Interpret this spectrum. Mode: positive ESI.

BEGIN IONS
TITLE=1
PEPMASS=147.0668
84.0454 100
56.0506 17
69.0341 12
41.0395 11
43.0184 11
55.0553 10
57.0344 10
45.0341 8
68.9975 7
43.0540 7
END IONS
Ion formula probably C6H11O4+. This ion alone may not settle the call. Some main peaks are unassigned, so the spectrum may be mixed. RT = 30 s

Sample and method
Study design: Pooled quality control sample made from 199 apple fruit samples was analysed by data-dependent iterative MS/MS to support metabolite annotation. Runs differ only in collision energy (20 eV or 40 eV) with five injections each.
Run type: pooled QC
Method: positive ESI, C18, iterative data-dependent MS/MS, collision energy 20 eV
Project: Apple Fruit Methanolic Extraction of Metabolites - Data Dependent LC-MSMS
